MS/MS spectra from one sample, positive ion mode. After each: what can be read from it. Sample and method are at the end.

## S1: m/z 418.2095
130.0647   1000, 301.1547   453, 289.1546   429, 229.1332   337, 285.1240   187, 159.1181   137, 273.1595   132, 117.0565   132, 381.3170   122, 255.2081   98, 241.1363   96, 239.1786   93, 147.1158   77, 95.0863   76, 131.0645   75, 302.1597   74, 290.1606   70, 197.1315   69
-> Likely formula C25H27N3O3 ([M+H]+, ion C25H28N3O3+). Eluted at 334 s.
Fragment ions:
  117.0565 = C8H7N+•
  130.0647 = C9H8N+
  147.1158 = C11H15+
  197.1315 = C15H17+
  229.1332 = C14H17N2O+
  239.1786 = C18H23+
  273.1595 = C16H21N2O2+
  285.1240 = C16H17N2O3+
  289.1546 = C16H21N2O3+
  301.1547 = C17H21N2O3+

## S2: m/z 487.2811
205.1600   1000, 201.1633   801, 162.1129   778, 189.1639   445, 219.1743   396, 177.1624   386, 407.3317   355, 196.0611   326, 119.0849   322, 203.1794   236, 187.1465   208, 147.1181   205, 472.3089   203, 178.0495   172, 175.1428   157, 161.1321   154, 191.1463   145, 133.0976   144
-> Low-mass fragments fit 161.1321 C12H17+, 119.0849 C9H11+. Eluted at 342 s.

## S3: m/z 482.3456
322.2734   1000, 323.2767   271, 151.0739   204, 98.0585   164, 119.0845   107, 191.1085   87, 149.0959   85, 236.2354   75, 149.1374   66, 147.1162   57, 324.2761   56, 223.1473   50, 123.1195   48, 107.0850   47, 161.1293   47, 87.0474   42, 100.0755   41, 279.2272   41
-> Low-mass fragments fit 149.0959 C10H13O+, 147.1162 C11H15+, 119.0845 C9H11+. Eluted at 344 s.

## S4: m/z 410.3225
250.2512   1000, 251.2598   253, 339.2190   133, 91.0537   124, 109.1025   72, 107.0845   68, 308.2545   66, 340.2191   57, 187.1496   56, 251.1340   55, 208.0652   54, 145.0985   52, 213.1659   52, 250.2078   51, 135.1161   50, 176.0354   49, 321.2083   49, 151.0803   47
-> Best ion formula, uncertain: C24H44NO4+. A better scan would help confirm this. Eluted at 348 s.
Fragment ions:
  91.0537 = C7H7+
  107.0845 = C8H11+
  135.1161 = C10H15+
  250.2512 = C17H32N+

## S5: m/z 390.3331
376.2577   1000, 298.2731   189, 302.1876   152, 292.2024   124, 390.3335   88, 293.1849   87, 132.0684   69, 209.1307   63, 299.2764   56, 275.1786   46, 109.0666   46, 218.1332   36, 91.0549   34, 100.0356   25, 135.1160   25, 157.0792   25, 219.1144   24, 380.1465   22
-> Best ion formula, uncertain: C25H44NO2+. A better scan would help confirm this. Some main peaks are unassigned, so the spectrum may be mixed. Eluted at 356 s.

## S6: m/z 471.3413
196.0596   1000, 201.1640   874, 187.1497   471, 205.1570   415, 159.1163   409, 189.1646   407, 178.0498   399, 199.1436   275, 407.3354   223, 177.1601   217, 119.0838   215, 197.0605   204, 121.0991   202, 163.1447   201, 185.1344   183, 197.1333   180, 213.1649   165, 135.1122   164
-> Best ion formula, uncertain: C28H48NaO4+. Eluted at 378 s.

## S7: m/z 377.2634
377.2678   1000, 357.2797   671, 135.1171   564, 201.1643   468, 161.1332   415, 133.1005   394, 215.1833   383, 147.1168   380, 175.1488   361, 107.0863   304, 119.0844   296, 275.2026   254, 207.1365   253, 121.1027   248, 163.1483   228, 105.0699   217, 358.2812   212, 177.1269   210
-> Low-mass fragments fit 163.1483 C12H19+, 147.1168 C11H15+, 135.1171 C10H15+, 133.1005 C10H13+, 105.0699 C8H9+. Eluted at 396 s.

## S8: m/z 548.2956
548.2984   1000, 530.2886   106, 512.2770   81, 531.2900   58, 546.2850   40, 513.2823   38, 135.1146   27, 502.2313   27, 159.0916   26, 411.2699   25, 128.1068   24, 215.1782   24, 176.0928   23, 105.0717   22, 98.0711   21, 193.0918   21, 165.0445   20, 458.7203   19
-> Mass differences fit H2O to 530.2886, 2 H2O to 512.2770. Low-mass fragments fit 159.0916 C10H11N2+, 128.1068 C7H14NO+, 98.0711 C4H8N3+. Possible markers: 159.0916 (tryptophan immonium). Eluted at 397 s.

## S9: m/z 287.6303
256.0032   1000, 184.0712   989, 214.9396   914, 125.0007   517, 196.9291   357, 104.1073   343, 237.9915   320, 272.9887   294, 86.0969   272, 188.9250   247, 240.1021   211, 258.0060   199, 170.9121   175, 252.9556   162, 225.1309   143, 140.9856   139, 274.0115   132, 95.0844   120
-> Low-mass fragments fit 86.0969 C5H12N+. Eluted at 415 s.

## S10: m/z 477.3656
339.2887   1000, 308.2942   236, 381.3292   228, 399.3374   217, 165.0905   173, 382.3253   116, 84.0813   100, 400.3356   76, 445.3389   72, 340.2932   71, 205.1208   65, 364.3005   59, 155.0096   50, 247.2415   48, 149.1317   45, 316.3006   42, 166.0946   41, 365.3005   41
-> Ranked ion formulas (unconfirmed): C28H49N2O4+, score 0.55. Top candidate: [M+H]+ of C28H48N2O4. Assuming C28H49N2O4+: main product ions: 399.3374 C26H43N2O+, 364.3005 C26H38N+, 339.2887 C21H39O3+, 316.3006 C22H38N+, 308.2942 C20H38NO+, 247.2415 C18H31+, 205.1208 C13H17O2+, 165.0905 C10H13O2+, 149.1317 C11H17+, 84.0813 C5H10N+. Eluted at 446 s.

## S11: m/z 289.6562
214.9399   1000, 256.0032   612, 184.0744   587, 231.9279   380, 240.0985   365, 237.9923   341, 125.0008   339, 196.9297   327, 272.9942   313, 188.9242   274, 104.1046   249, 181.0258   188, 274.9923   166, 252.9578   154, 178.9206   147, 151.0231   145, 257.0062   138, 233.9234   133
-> No annotation. Eluted at 463 s.

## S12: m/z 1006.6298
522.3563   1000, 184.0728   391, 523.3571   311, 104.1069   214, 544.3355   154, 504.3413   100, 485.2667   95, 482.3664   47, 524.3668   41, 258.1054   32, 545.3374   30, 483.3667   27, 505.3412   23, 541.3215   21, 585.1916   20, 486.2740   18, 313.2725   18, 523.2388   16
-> Best ion formula, uncertain: C48H98NO16P2+. Another ion of the same compound would help confirm this. Some main peaks are unassigned, so the spectrum may be mixed. Eluted at 465 s.

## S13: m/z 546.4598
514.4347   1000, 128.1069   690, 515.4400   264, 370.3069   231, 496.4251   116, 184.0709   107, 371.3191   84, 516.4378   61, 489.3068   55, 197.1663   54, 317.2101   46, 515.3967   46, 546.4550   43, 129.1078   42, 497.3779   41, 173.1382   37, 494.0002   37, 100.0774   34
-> Mass differences fit CH4O to 514.4347. Low-mass fragments fit 128.1069 C7H14NO+. Ranked ion formulas (unconfirmed): C33H60N3O3+, score 0.35. Eluted at 484 s.

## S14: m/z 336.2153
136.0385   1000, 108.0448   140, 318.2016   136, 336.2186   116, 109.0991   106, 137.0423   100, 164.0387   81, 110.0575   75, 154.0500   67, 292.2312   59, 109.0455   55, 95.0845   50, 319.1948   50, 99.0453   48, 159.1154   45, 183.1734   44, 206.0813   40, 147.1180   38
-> [M+H]+ of C19H29NO4; a weak lead is 5-(dodecanoylamino)-2-hydroxybenzoic acid, CCCCCCCCCCCC(=O)Nc1ccc(O)c(C(=O)O)c1 or something close to it. A better scan would help confirm this. Eluted at 505 s.
Ranked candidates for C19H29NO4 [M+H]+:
  0.67 5-(dodecanoylamino)-2-hydroxybenzoic acid, CCCCCCCCCCCC(=O)Nc1ccc(O)c(C(=O)O)c1
  0.33 other
Fragment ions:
  95.0845 = C7H11+
  108.0448 = C6H6NO+
  136.0385 = C7H6NO2+
  154.0500 = C7H8NO3+
  159.1154 = C12H15+
  183.1734 = C12H23O+
  336.2186 = precursor

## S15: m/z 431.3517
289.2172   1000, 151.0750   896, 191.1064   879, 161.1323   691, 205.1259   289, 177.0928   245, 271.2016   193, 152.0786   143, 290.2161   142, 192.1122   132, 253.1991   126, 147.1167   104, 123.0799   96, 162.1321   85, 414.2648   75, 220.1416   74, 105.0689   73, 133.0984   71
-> Best ion formula, uncertain: C28H47O3+. A better scan would help confirm this. Eluted at 547 s.
Fragment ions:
  105.0689 = C8H9+
  123.0799 = C8H11O+
  147.1167 = C11H15+
  151.0750 = C9H11O2+
  161.1323 = C12H17+
  191.1064 = C12H15O2+

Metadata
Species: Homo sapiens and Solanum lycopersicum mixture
Acquired on: maXis
This injection: material: mixture of human serum (NIST SRM 1950), human fecal extracts and tomato seedling extract; serum percent: 25; extract: 70/30 methanol/water, SPE Oasis HLB
Project: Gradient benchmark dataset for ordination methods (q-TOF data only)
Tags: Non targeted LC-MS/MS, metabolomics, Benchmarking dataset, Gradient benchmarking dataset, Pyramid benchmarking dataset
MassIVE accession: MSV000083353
